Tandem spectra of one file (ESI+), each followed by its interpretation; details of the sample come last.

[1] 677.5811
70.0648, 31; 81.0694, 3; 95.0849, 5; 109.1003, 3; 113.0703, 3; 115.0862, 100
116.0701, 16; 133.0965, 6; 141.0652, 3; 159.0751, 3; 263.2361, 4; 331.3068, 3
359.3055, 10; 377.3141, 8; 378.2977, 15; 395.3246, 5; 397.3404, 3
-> C41H77N2O5+; most likely C41H76N2O5 as [M+H]+. No structure assigned. Class: Carboxylic acids and derivatives. Retention 21.0 min.
Candidates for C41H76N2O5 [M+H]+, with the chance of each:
CCCCCCCCC=CCCCCCCCC(=O)OC(C=CCCCCCCCC)CCCCCCC(=O)NC(CCCN)C(=O)O (6%)
CCCCCCCCC=CCCCCCCCC(=O)OC(CCCCCC=CCCCCCCCC)CC(=O)NC(CCCN)C(=O)O (in silico) (5%)
something else (89%)
Assigned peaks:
70.0648 C4H8N+
95.0849 C7H11+
115.0862 C5H11N2O+
116.0701 C5H10NO2+
133.0965 C5H13N2O2+
263.2361 C18H31O+
359.3055 C23H39N2O+

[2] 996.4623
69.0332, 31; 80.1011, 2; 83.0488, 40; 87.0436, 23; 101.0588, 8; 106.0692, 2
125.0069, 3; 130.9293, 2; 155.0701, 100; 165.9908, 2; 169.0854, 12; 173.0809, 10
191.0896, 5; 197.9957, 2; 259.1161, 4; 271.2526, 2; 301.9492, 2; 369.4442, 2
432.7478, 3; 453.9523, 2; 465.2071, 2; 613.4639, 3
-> Small ions: 169.0854 C9H13O3+, 155.0701 C8H11O3+, 87.0436 C4H7O2+, 83.0488 C5H7O+, 69.0332 C4H5O+. Retention 18.5 min.

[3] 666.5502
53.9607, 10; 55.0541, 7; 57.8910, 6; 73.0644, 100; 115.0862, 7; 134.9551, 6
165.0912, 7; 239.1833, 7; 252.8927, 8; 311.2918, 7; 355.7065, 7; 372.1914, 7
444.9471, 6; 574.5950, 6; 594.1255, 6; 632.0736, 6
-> Small ions: 115.0862 C5H11N2O+, 73.0644 C4H9O+, 55.0541 C4H7+. Retention 22.0 min.

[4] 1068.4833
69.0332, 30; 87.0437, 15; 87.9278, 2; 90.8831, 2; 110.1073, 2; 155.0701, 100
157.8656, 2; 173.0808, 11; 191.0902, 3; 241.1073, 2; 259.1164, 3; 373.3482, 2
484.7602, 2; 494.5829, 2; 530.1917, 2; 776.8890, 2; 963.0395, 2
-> C48H78NO25+; most likely C48H74O25 as [M+NH4]+. No structure assigned. This ion alone may not settle the call. Retention 18.5 min.
Assigned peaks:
69.0332 C4H5O+
87.0437 C4H7O2+
155.0701 C8H11O3+
173.0808 C8H13O4+

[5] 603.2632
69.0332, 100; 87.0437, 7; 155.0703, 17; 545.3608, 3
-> Best ion formula, uncertain: C28H43O14+. Retention 18.0 min.
Assigned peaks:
69.0332 C4H5O+
87.0437 C4H7O2+
155.0703 C8H11O3+

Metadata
Source given for the study: environmental samples
Acquired on: Q Exactive
Study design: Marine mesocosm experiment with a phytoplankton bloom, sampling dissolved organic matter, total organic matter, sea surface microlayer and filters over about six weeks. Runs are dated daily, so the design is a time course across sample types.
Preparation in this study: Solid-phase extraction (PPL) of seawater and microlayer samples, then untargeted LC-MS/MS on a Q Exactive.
Material: dissolved organic matter
Setting: seaspray mesocosm
Extract: solid-phase extraction (PPL)
Study: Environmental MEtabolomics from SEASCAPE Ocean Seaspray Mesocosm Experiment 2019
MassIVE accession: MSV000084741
